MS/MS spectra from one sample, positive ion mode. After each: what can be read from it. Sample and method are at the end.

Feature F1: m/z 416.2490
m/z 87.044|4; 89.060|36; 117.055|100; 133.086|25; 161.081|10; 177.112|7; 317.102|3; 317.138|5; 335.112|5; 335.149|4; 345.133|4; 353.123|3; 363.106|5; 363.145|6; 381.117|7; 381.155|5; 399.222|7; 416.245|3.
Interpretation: [M+NH4]+ of C17H34O10; a weak lead is COC(=O)COCCOCCOCCOCCOCCOCCOCCO or something close to it. Class: Carboxylic acids and derivatives. (p = 0.52). Elutes at 4.3 min.
Ranked candidates for C17H34O10 [M+NH4]+: COC(=O)COCCOCCOCCOCCOCCOCCOCCO (0.38) | something else (0.62)
Peak formulas, by exact mass: 416.245 = C17H38NO10+ (precursor) | 399.222 = C17H35O10+ (loss of NH3) | 177.112 = C8H17O4+ | 161.081 = C7H13O4+ | 133.086 = C6H13O3+ | 117.055 = C5H9O3+ | 89.060 = C4H9O2+

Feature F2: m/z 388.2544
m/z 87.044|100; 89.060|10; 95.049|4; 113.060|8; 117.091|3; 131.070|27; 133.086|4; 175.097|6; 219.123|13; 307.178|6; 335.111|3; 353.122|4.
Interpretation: Tentatively Octaethylene glycol, OCCOCCOCCOCCOCCOCCOCCOCCO (C16H34O9, [M+NH4]+). (p = 0.56). Elutes at 4.4 min.
Ranked candidates for C16H34O9 [M+NH4]+: Octaethylene glycol, OCCOCCOCCOCCOCCOCCOCCOCCO (0.56) | something else (0.44)
Peak formulas, by exact mass: 175.097 = C8H15O4+ | 133.086 = C6H13O3+ | 131.070 = C6H11O3+ | 113.060 = C6H9O2+ | 89.060 = C4H9O2+ | 87.044 = C4H7O2+

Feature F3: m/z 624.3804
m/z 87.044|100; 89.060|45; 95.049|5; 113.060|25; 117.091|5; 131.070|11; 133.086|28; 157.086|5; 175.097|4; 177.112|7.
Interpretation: Best ion formula, uncertain: C26H58NO15+. Another ion of the same compound would help confirm this. (p = 0.77). Elutes at 4.4 min.
Peak formulas, by exact mass: 177.112 = C8H17O4+ | 157.086 = C8H13O3+ | 133.086 = C6H13O3+ | 131.070 = C6H11O3+ | 117.091 = C6H13O2+ | 113.060 = C6H9O2+ | 95.049 = C6H7O+ | 89.060 = C4H9O2+ | 87.044 = C4H7O2+

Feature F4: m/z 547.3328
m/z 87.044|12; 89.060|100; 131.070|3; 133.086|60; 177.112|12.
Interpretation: [M+H]+ of C24H50O13, probably dodecaethylene glycol, OCCOCCOCCOCCOCCOCCOCCOCCOCCOCCOCCOCCO. Class: Organooxygen compounds. (p = 0.84). Elutes at 4.4 min.
Ranked candidates for C24H50O13 [M+H]+: dodecaethylene glycol, OCCOCCOCCOCCOCCOCCOCCOCCOCCOCCOCCOCCO (0.84) | something else (0.16)
Peak formulas, by exact mass: 177.112 = C8H17O4+ (*CCOCCOCCOCCO) | 133.086 = C6H13O3+ (*CCOCCOCCO) | 89.060 = C4H9O2+ (*CCOCCO) | 87.044 = C4H7O2+

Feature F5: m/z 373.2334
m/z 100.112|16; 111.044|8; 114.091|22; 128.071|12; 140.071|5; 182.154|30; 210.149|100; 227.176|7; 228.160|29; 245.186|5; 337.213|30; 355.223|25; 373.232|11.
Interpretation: [M+H]+ of C18H32N2O6; a weak lead is O=C(O)CCCCC(=O)NCCCCCCNC(=O)CCCCC(=O)O or something close to it. (p = 0.51). Elutes at 4.5 min.
Ranked candidates for C18H32N2O6 [M+H]+: O=C(O)CCCCC(=O)NCCCCCCNC(=O)CCCCC(=O)O (0.25) | something else (0.75)
Peak formulas, by exact mass: 373.232 = C18H33N2O6+ (precursor) | 355.223 = C18H31N2O5+ (loss of H2O) | 337.213 = C18H29N2O4+ (loss of 2 H2O) | 245.186 = C12H25N2O3+ | 228.160 = C12H22NO3+ | 227.176 = C12H23N2O2+ | 210.149 = C12H20NO2+ | 182.154 = C11H20NO+ | 140.071 = C7H10NO2+ | 128.071 = C6H10NO2+ | 114.091 = C6H12NO+ | 111.044 = C6H7O2+ | 100.112 = C6H14N+

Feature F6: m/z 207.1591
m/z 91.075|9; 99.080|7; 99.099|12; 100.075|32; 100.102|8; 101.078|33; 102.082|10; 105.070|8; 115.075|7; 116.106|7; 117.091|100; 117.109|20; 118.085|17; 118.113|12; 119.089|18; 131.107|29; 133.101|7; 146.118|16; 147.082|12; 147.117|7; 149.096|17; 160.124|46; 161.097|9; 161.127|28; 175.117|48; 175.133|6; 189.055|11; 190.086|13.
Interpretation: Likely formula C10H22O4 ([M+H]+, ion C10H23O4+). Much of the strong signal is not assigned to this ion. Elutes at 4.5 min.

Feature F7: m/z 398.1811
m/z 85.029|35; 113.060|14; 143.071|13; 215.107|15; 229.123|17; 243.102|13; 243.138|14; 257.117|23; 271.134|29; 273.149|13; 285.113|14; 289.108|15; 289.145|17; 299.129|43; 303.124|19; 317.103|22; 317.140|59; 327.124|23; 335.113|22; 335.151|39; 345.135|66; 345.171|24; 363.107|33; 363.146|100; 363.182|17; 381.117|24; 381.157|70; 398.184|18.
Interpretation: Likely formula C19H24O8 ([M+NH4]+, ion C19H28NO8+). (p = 0.95). Elutes at 4.5 min.
Peak formulas, by exact mass: 398.184 = C19H28NO8+ (precursor) | 345.135 = C19H21O6+ (loss of 2 H2O + NH3) | 335.113 = C17H19O7+ (loss of C2H9NO) | 327.124 = C19H19O5+ (loss of H9NO3) | 317.103 = C17H17O6+ (loss of C2H11NO2) | 303.124 = C17H19O5+ (loss of C2H9NO3) | 299.129 = C18H19O4+ (loss of CH9NO4) | 289.145 = C17H21O4+ | 289.108 = C16H17O5+ | 285.113 = C17H17O4+ | 273.149 = C17H21O3+ | 271.134 = C17H19O3+ | 257.117 = C16H17O3+ | 243.138 = C16H19O2+ | 229.123 = C15H17O2+ | 215.107 = C14H15O2+ | 143.071 = C7H11O3+ | 113.060 = C6H9O2+ | 85.029 = C4H5O2+

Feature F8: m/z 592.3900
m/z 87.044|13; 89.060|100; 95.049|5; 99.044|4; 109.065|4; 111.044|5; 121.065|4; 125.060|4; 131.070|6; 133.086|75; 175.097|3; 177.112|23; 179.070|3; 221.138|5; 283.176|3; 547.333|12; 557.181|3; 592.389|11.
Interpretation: Likely formula C26H54O13 ([M+NH4]+, ion C26H58NO13+). (p = 0.74). Elutes at 4.5 min.
Ranked candidates for C26H54O13 [M+NH4]+: CCOCCOCCOCCOCCOCCOCCOCCOCCOCCOCCOCCOCCO (0.30) | OCCOCCOCCOCCOCCOCCCCOCCOCCOCCOCCOCCOCCO (0.05) | something else (0.65)
Peak formulas, by exact mass: 592.389 = C26H58NO13+ (precursor) | 547.333 = C24H51O13+ (loss of C2H7N) | 221.138 = C10H21O5+ | 177.112 = C8H17O4+ | 133.086 = C6H13O3+ | 131.070 = C6H11O3+ | 111.044 = C6H7O2+ | 109.065 = C7H9O+ | 99.044 = C5H7O2+ | 95.049 = C6H7O+ | 89.060 = C4H9O2+ | 87.044 = C4H7O2+

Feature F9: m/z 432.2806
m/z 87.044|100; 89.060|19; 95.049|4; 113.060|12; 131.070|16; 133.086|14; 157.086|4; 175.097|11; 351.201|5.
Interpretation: [M+NH4]+ of C18H38O10, probably Nonaethylene glycol, OCCOCCOCCOCCOCCOCCOCCOCCOCCO. Class: Organooxygen compounds. (p = 0.79). Elutes at 4.5 min.
Ranked candidates for C18H38O10 [M+NH4]+: Nonaethylene glycol, OCCOCCOCCOCCOCCOCCOCCOCCOCCO (0.79) | something else (0.21)
Peak formulas, by exact mass: 351.201 = C16H31O8+ (loss of C2H11NO2) | 175.097 = C8H15O4+ | 133.086 = C6H13O3+ (*CCOCCOCCO) | 131.070 = C6H11O3+ | 113.060 = C6H9O2+ | 89.060 = C4H9O2+ (*CCOCCO) | 87.044 = C4H7O2+

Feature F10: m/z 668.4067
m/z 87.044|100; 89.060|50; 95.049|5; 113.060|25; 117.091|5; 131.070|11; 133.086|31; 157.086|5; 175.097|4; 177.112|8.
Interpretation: Small ions: 133.086 C6H13O3+, 131.070 C6H11O3+, 113.060 C6H9O2+, 89.060 C4H9O2+, 87.044 C4H7O2+. Possible markers: 133.086 (polyethylene glycol unit), 89.060 (polyethylene glycol unit). No confident formula. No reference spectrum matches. Elutes at 4.6 min.

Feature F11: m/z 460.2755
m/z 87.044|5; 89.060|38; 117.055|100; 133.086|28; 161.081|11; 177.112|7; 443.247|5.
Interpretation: [M+NH4]+ of C19H38O11, probably COC(=O)COCCOCCOCCOCCOCCOCCOCCOCCO. Class: Carboxylic acids and derivatives. (p = 0.74). Elutes at 4.6 min.
Ranked candidates for C19H38O11 [M+NH4]+: COC(=O)COCCOCCOCCOCCOCCOCCOCCOCCO (0.74) | O=C(O)CCOCCOCCOCCOCCOCCOCCOCCOCCO (0.05) | something else (0.21)
Peak formulas, by exact mass: 177.112 = C8H17O4+ (*CCOCCOCCOCCO) | 161.081 = C7H13O4+ | 133.086 = C6H13O3+ (*CCOCCOCCO) | 117.055 = C5H9O3+ | 89.060 = C4H9O2+ (*CCOCCO) | 87.044 = C4H7O2+

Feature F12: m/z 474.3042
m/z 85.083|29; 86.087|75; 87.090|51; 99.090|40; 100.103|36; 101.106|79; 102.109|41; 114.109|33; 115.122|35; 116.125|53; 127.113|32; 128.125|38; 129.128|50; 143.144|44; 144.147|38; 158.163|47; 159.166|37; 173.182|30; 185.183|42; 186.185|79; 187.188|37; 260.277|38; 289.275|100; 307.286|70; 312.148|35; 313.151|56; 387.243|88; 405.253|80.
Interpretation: No confident formula. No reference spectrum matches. Elutes at 4.6 min.

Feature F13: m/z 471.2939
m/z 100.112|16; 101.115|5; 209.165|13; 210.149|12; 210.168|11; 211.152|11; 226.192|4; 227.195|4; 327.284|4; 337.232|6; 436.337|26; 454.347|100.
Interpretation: Ion formula C24H40N4NaO4+; adduct and structure open. Another ion of the same compound would help confirm this. Much of the strong signal is not assigned to this ion. Elutes at 4.6 min.

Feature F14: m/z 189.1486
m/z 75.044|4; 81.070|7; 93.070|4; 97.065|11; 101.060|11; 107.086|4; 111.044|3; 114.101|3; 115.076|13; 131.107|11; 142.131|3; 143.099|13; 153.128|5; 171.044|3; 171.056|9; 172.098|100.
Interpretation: Likely formula C10H20O3 ([M+H]+, ion C10H21O3+). Much of the strong signal is not assigned to this ion. Elutes at 4.6 min.

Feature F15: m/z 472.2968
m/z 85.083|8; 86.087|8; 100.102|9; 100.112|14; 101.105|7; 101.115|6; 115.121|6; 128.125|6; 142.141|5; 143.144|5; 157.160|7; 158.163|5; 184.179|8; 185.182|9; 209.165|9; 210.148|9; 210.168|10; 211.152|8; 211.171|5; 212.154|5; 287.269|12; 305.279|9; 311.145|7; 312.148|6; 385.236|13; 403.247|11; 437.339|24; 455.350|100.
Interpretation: Small ions: 143.144 C9H19O+, 100.112 C6H14N+. No confident formula. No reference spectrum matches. Elutes at 4.6 min.

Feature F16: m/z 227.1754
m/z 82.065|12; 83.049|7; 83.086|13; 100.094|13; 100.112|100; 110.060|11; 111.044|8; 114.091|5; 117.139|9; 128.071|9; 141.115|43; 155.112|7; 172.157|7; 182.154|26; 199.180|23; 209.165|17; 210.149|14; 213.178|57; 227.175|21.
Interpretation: Tentatively 1,8-diazacyclotetradecane-2,7-dione, O=C1CCCCC(=O)NCCCCCCN1 (C12H22N2O2, [M+H]+). (p = 0.56). Elutes at 4.6 min.
Ranked candidates for C12H22N2O2 [M+H]+: 1,8-diazacyclotetradecane-2,7-dione, O=C1CCCCC(=O)NCCCCCCN1 (0.56) | something else (0.44)
Peak formulas, by exact mass: 227.175 = C12H23N2O2+ (precursor) | 210.149 = C12H20NO2+ (loss of NH3) | 209.165 = C12H21N2O+ (loss of H2O) | 199.180 = C11H23N2O+ (loss of CO) | 182.154 = C11H20NO+ (loss of CH3NO) | 128.071 = C6H10NO2+ (loss of C6H13N) | 117.139 = C6H17N2+ | 114.091 = C6H12NO+ | 111.044 = C6H7O2+ | 110.060 = C6H8NO+ | 100.112 = C6H14N+ | 83.086 = C6H11+ | 83.049 = C5H7O+ | 82.065 = C5H8N+

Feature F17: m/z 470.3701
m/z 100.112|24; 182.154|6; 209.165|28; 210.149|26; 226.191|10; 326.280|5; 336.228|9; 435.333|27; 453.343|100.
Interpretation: Tentatively O=C1CCCCC(=O)NCCCCCCNC(=O)CCCCC(=O)NCCCCCCN1 (C24H44N4O4, [M+NH4]+). (p = 0.68). Elutes at 4.6 min.
Ranked candidates for C24H44N4O4 [M+NH4]+: O=C1CCCCC(=O)NCCCCCCNC(=O)CCCCC(=O)NCCCCCCN1 (0.68) | something else (0.32)
Peak formulas, by exact mass: 453.343 = C24H45N4O4+ (loss of NH3) | 435.333 = C24H43N4O3+ (loss of H2O + NH3) | 326.280 = C18H36N3O2+ | 226.191 = C12H24N3O+ | 210.149 = C12H20NO2+ | 209.165 = C12H21N2O+ | 182.154 = C11H20NO+ | 100.112 = C6H14N+

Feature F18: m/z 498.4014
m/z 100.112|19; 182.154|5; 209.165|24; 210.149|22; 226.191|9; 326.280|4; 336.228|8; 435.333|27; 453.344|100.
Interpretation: Precursor loses C2H7N to 453.344. Small ions: 100.112 C6H14N+. No confident formula. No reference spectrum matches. Elutes at 4.6 min.

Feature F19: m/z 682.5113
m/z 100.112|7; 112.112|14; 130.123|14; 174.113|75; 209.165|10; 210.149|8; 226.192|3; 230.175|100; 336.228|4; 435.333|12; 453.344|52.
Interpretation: Small ions: 174.113 C8H16NO3+, 130.123 C7H16NO+, 112.112 C7H14N+, 100.112 C6H14N+. No confident formula. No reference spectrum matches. Elutes at 4.7 min.

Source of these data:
Source given for the study: environmental samples
MS platform: Q Exactive
Study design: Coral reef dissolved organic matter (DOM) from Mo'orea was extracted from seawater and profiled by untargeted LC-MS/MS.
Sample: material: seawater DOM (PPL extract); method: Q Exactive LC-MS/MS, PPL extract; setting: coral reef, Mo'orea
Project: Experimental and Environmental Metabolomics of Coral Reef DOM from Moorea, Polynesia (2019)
